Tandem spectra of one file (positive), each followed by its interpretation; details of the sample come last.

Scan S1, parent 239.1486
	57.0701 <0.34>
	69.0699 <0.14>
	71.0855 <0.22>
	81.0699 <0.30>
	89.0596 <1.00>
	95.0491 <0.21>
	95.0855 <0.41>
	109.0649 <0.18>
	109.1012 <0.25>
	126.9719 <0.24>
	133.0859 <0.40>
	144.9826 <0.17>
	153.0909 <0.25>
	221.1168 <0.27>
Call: Ion formula probably C10H23O6+. Eluted at 0.2 min.
Peak assignments: m/z 57.0701 C4H9+ (C6H14O6 lost); m/z 69.0699 C5H9+ (C5H14O6 lost); m/z 71.0855 C5H11+ (C5H12O6 lost); m/z 81.0699 C6H9+ (C4H14O6 lost); m/z 89.0596 C4H9O2+ (C6H14O4 lost); m/z 95.0491 C6H7O+ (C4H16O5 lost); m/z 95.0855 C7H11+ (C3H12O6 lost); m/z 109.0649 C7H9O+ (C3H14O5 lost); m/z 109.1012 C8H13+ (C2H10O6 lost); m/z 133.0859 C6H13O3+ (C4H10O3 lost); m/z 153.0909 C9H13O2+ (CH10O4 lost)
Ranked candidates for C10H22O6 [M+H]+: 14% pentaethylene glycol, OCCOCCOCCOCCOCCO; 3% 4-methylnonane-1,2,3,7,8,9-hexol, CC(CCC(O)C(O)CO)C(O)C(O)CO; 83% not listed

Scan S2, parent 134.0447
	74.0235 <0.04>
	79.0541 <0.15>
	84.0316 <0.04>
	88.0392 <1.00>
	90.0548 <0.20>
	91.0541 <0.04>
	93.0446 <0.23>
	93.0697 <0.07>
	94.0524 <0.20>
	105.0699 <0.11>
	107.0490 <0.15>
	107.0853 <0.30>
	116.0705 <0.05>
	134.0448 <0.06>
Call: Tentatively Aspartic acid, NC(CC(=O)O)C(=O)O (C4H7NO4, [M+H]+). Eluted at 0.2 min.
Peak assignments: m/z 88.0392 C3H6NO2+ (CH2O2 lost); m/z 90.0548 C3H8NO2+ (CO2 lost); m/z 134.0448 C4H8NO4+ (precursor)
Ranked candidates for C4H7NO4 [M+H]+: 67% Aspartic acid, NC(CC(=O)O)C(=O)O; 4% 2-(carboxyamino)propanoic acid, CC(NC(=O)O)C(=O)O; 29% not listed

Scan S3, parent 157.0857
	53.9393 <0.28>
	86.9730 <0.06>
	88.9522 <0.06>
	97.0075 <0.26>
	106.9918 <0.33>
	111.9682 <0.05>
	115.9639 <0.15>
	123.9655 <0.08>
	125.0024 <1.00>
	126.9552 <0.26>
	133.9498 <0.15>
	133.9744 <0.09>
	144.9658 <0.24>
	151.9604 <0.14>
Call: Ion formula probably C8H13O3+. Much of the strong signal is not assigned to this ion. Eluted at 0.2 min.

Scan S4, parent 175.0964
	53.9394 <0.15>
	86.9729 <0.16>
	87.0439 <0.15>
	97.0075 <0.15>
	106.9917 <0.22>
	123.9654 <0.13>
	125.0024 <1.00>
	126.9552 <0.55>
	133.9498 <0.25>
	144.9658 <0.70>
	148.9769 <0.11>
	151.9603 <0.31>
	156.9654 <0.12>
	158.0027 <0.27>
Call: Ion formula probably C8H15O4+. A better scan would help confirm this. Much of the strong signal is not assigned to this ion. Eluted at 0.2 min.

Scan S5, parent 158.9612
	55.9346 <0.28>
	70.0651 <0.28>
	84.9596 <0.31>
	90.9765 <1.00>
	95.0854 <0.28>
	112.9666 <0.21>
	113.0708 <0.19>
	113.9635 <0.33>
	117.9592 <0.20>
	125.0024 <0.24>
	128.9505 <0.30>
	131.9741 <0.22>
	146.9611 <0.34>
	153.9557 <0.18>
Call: Likely inorganic or metal-containing ion. Eluted at 0.2 min.

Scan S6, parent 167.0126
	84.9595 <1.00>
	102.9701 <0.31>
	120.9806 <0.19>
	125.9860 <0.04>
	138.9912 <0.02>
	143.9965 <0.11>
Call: Likely inorganic or metal-containing ion. Eluted at 0.2 min.

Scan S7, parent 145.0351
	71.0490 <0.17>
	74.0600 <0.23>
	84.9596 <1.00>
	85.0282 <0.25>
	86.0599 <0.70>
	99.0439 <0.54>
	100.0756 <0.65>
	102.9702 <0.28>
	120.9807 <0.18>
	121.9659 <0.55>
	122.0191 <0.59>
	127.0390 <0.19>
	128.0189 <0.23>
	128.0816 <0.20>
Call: Fragments with one fitting formula: 99.0439 C5H7O2+, 85.0282 C4H5O2+, 74.0600 C3H8NO+, 71.0490 C4H7O+. Eluted at 0.2 min.

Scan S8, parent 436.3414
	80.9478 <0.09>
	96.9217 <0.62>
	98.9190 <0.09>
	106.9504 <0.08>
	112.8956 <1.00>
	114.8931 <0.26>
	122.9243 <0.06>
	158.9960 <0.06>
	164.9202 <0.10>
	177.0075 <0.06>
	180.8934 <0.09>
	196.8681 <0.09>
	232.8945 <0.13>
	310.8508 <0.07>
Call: Ion formula probably C26H46NO4+. A better scan would help confirm this. Much of the strong signal is not assigned to this ion. Eluted at 0.2 min.

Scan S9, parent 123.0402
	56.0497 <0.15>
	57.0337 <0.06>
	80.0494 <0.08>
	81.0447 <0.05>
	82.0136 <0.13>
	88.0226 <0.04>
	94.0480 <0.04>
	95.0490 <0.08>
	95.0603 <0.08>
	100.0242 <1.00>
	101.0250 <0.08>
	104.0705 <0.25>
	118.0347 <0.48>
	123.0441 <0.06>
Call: Probably not a sample metabolite as such: magnesium adduct ion, MgC4H7N2O+. A better scan would help confirm this. Eluted at 0.3 min.

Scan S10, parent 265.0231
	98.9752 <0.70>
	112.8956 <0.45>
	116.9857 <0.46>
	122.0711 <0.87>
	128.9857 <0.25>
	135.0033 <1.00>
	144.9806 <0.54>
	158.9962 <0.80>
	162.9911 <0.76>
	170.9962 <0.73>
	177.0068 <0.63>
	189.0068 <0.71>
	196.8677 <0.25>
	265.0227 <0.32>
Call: Probably not a sample metabolite as such: calcium adduct ion, CaC7H13O8+. A better scan would help confirm this. Eluted at 0.3 min.

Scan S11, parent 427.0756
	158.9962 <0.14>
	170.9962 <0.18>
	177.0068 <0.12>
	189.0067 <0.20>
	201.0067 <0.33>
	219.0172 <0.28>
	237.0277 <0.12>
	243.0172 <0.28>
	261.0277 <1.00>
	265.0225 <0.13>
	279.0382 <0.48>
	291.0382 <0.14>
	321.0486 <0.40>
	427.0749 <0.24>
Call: Likely metal adduct ion. Eluted at 0.3 min.

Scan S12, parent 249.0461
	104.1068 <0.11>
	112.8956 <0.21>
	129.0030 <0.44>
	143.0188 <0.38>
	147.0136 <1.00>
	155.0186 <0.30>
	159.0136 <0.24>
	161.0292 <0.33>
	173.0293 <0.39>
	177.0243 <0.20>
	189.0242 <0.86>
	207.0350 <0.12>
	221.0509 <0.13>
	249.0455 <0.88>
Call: Losses from the precursor: CO to 221.0509, C2H2O to 207.0350, C2H4O2 to 189.0242. Eluted at 0.3 min.

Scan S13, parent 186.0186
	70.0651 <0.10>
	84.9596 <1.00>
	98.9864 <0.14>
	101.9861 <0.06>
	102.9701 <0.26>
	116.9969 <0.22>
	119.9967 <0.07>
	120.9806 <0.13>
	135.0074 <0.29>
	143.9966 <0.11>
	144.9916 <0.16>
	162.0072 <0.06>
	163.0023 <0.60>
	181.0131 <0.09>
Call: Probably not a sample metabolite as such: calcium adduct ion, CaC4H8N3O3+. Eluted at 0.3 min.

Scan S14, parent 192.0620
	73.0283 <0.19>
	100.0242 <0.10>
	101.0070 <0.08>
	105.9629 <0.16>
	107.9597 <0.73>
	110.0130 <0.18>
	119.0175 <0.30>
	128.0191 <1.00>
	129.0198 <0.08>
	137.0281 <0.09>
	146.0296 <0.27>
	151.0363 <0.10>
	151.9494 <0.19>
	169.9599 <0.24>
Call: Fragments with one fitting formula: 73.0283 C3H5O2+. Eluted at 0.3 min.

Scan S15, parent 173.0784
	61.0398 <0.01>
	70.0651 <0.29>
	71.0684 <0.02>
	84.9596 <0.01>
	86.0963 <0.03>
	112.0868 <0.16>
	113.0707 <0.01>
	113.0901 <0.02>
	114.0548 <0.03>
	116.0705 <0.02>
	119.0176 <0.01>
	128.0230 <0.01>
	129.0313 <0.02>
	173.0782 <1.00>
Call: Fragments with one fitting formula: 116.0705 C5H10NO2+, 114.0548 C5H8NO2+, 112.0868 C5H10N3+, 70.0651 C4H8N+. Commonly read as 70.0651 (proline immonium), though other structures fit. Eluted at 0.3 min.

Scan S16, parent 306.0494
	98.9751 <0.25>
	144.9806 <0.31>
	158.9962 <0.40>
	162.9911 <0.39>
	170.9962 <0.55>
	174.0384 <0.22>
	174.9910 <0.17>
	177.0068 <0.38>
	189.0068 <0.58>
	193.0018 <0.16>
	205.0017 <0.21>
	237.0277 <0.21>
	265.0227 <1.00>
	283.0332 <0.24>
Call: Likely metal adduct ion. Eluted at 0.3 min.

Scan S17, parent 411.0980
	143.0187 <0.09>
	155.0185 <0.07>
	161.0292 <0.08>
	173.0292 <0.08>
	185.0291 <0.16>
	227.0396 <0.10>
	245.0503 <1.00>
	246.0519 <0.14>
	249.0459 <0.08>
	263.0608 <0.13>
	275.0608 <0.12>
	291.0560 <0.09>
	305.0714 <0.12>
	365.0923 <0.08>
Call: Tentative formulas, best first: C15H24ClN2O7S+ (score 0.20, explains 100%). Eluted at 0.3 min.

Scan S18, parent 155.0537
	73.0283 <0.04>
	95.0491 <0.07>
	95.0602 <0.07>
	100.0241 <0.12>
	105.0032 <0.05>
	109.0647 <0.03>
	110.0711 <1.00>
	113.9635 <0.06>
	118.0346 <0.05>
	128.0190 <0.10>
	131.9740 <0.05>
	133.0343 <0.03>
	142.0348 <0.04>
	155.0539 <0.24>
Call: Ion formula probably C3H8N4NaO2+. Much of the strong signal is not assigned to this ion. Eluted at 0.3 min.

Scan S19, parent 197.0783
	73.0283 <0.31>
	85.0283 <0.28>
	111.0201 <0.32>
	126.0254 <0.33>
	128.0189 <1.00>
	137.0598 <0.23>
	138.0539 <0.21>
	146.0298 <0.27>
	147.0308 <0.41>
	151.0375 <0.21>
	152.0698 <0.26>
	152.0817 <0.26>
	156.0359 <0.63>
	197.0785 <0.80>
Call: Composition C8H14NaO4+; not identified further. This ion alone may not settle the call. Much of the strong signal is not assigned to this ion. Eluted at 0.3 min.

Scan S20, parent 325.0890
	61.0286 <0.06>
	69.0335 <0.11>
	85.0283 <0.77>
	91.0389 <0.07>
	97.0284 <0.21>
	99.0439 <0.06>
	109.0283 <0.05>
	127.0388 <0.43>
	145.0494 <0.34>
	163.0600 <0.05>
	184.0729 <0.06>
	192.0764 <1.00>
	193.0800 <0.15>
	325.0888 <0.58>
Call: Ion formula probably C13H18NaO8+. A better scan would help confirm this. Eluted at 0.3 min.
Peak assignments: m/z 61.0286 C2H5O2+; m/z 69.0335 C4H5O+; m/z 85.0283 C4H5O2+; m/z 91.0389 C3H7O3+; m/z 97.0284 C5H5O2+; m/z 99.0439 C5H7O2+; m/z 109.0283 C6H5O2+; m/z 127.0388 C6H7O3+ (C7H11NaO5 lost); m/z 145.0494 C6H9O4+ (C7H9NaO4 lost); m/z 163.0600 C6H11O5+ (C7H7NaO3 lost); m/z 325.0888 C13H18NaO8+ (precursor)

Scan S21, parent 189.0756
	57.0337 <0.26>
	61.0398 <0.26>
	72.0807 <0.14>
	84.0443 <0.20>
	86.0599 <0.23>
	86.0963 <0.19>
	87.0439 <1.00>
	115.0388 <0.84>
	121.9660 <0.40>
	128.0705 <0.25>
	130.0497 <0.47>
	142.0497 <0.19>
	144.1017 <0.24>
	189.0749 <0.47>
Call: Losses from the precursor: C5H8O4 to 57.0337. Fragments with one fitting formula: 142.0497 C6H8NO3+, 130.0497 C5H8NO3+, 128.0705 C6H10NO2+, 115.0388 C5H7O3+, 87.0439 C4H7O2+, 86.0599 C4H8NO+, 84.0443 C4H6NO+, 57.0337 C3H5O+. Commonly read as 84.0443 (glutamate or glutamine fragment), though other structures fit. Eluted at 0.4 min.

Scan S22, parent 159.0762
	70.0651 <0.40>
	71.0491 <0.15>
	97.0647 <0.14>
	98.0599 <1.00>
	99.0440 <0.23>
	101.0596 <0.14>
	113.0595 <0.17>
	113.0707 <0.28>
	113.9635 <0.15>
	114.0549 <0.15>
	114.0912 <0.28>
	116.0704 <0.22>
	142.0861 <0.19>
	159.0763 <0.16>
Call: Likely formula C6H10N2O3 ([M+H]+, ion C6H11N2O3+). Eluted at 0.4 min.
Peak assignments: m/z 70.0651 C4H8N+ (C2H3NO3 lost); m/z 71.0491 C4H7O+ (C2H4N2O2 lost); m/z 98.0599 C5H8NO+ (CH3NO2 lost); m/z 99.0440 C5H7O2+ (CH4N2O lost); m/z 101.0596 C5H9O2+ (CH2N2O lost); m/z 113.0707 C5H9N2O+ (CH2O2 lost); m/z 114.0549 C5H8NO2+ (CH3NO lost); m/z 116.0704 C5H10NO2+ (HNCO lost); m/z 159.0763 C6H11N2O3+ (precursor)

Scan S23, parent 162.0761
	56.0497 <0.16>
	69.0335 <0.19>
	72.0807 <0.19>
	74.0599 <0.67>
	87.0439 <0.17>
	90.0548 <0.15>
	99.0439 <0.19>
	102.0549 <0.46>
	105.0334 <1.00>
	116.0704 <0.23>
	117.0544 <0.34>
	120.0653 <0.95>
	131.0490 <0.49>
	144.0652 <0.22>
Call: Likely formula C6H11NO4 ([M+H]+, ion C6H12NO4+). Eluted at 0.4 min.
Peak assignments: m/z 56.0497 C3H6N+ (C3H6O4 lost); m/z 69.0335 C4H5O+ (C2H7NO3 lost); m/z 72.0807 C4H10N+ (C2H2O4 lost); m/z 74.0599 C3H8NO+ (C3H4O3 lost); m/z 87.0439 C4H7O2+ (C2H5NO2 lost); m/z 90.0548 C3H8NO2+ (C3H4O2 lost); m/z 99.0439 C5H7O2+ (CH5NO2 lost); m/z 102.0549 C4H8NO2+ (C2H4O2 lost); m/z 116.0704 C5H10NO2+ (CH2O2 lost); m/z 117.0544 C5H9O3+ (CH3NO lost); m/z 120.0653 C4H10NO3+ (C2H2O lost); m/z 144.0652 C6H10NO3+ (H2O lost)

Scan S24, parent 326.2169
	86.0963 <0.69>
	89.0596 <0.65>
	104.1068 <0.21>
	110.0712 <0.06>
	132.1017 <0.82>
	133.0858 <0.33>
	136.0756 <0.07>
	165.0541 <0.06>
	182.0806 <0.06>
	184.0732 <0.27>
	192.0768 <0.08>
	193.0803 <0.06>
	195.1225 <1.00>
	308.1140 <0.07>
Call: Ion formula probably C14H32NO7+. This ion alone may not settle the call. Eluted at 0.4 min.
Peak assignments: m/z 86.0963 C5H12N+; m/z 89.0596 C4H9O2+; m/z 104.1068 C5H14NO+; m/z 132.1017 C6H14NO2+ (C8H18O5 lost); m/z 133.0858 C6H13O3+ (C8H19NO4 lost); m/z 136.0756 C8H10NO+ (C6H22O6 lost); m/z 165.0541 C9H9O3+ (C5H23NO4 lost); m/z 195.1225 C8H19O5+ (C6H13NO2 lost)

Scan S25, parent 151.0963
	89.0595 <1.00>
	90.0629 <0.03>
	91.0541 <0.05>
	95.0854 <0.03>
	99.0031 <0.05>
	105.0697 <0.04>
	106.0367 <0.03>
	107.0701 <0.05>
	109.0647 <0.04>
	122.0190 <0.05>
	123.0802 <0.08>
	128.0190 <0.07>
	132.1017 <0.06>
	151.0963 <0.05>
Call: Tentatively Triethylene glycol, OCCOCCOCCO (C6H14O4, [M+H]+). Eluted at 0.4 min.
Peak assignments: m/z 89.0595 C4H9O2+ (C2H6O2 lost); m/z 107.0701 C4H11O3+ (C2H4O lost); m/z 151.0963 C6H15O4+ (precursor)
Ranked candidates for C6H14O4 [M+H]+: 52% Triethylene glycol, OCCOCCOCCO; 48% not listed

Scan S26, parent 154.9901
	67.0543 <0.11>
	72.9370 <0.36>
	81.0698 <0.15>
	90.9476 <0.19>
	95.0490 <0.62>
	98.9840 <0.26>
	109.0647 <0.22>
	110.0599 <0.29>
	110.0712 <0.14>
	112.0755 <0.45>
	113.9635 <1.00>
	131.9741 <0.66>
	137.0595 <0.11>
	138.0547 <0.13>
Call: Probably not a sample metabolite as such: iron adduct ion, FeC4H7N2O+. Eluted at 0.4 min.

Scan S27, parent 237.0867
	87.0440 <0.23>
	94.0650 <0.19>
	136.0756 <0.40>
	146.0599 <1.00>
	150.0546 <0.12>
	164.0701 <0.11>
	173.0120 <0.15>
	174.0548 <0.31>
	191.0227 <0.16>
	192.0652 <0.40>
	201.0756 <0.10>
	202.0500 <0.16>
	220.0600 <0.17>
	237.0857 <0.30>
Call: Probably not a sample metabolite as such: calcium adduct ion, CaC7H19NO5+. Eluted at 0.5 min.

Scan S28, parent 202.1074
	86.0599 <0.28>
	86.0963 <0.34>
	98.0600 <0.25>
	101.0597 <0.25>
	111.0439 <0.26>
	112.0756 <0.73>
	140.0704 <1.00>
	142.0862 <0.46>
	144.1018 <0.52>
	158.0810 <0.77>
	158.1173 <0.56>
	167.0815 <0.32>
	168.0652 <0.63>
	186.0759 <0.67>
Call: Likely formula C9H15NO4 ([M+H]+, ion C9H16NO4+). Eluted at 0.5 min.
Peak assignments: m/z 86.0599 C4H8NO+ (C5H8O3 lost); m/z 86.0963 C5H12N+ (C4H4O4 lost); m/z 98.0600 C5H8NO+ (C4H8O3 lost); m/z 101.0597 C5H9O2+ (C4H7NO2 lost); m/z 111.0439 C6H7O2+ (C3H9NO2 lost); m/z 112.0756 C6H10NO+ (C3H6O3 lost); m/z 140.0704 C7H10NO2+ (C2H6O2 lost); m/z 142.0862 C7H12NO2+ (C2H4O2 lost); m/z 144.1018 C7H14NO2+ (C2H2O2 lost); m/z 158.0810 C7H12NO3+ (C2H4O lost); m/z 158.1173 C8H16NO2+ (CO2 lost); m/z 168.0652 C8H10NO3+ (CH6O lost); m/z 186.0759 C8H12NO4+ (CH4 lost)

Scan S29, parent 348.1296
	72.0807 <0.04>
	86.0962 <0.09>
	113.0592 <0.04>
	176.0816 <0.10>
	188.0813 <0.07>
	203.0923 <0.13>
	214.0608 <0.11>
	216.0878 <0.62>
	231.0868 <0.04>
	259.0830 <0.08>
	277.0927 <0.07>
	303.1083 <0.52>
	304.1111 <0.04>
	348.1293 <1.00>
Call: Likely Kinetin Riboside, OCC1OC(n2cnc3c(NCc4ccco4)ncnc32)C(O)C1O or a close isomer (C15H17N5O5, [M+H]+). Eluted at 0.5 min.
Peak assignments: m/z 72.0807 C4H10N+; m/z 86.0962 C5H12N+; m/z 113.0592 C6H9O2+; m/z 176.0816 C9H10N3O+ (C6H8N2O4 lost); m/z 188.0813 C10H10N3O+ (C5H8N2O4 lost); m/z 203.0923 C10H11N4O+ (C5H7NO4 lost); m/z 214.0608 C11H8N3O2+ (C4H10N2O3 lost); m/z 216.0878 C10H10N5O+ (C5H8O4 lost); m/z 231.0868 C11H11N4O2+ (C4H7NO3 lost); m/z 259.0830 C12H11N4O3+ (C3H7NO2 lost); m/z 277.0927 C12H13N4O4+ (C3H5NO lost); m/z 303.1083 C14H15N4O4+ (CH3NO lost); m/z 348.1293 C15H18N5O5+ (precursor)
Ranked candidates for C15H17N5O5 [M+H]+: 47% Kinetin Riboside, OCC1OC(n2cnc3c(NCc4ccco4)ncnc32)C(O)C1O; 6% CC#Cc1nc(N)c2c(C(N)=O)cn(C3OC(CO)C(O)C3O)c2n1; 47% not listed

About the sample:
MS platform: Q Exactive
Run type: pooled QC
Method: C18 positive ESI Q Exactive Plus
Study: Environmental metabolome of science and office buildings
Keywords: built environment
Accession: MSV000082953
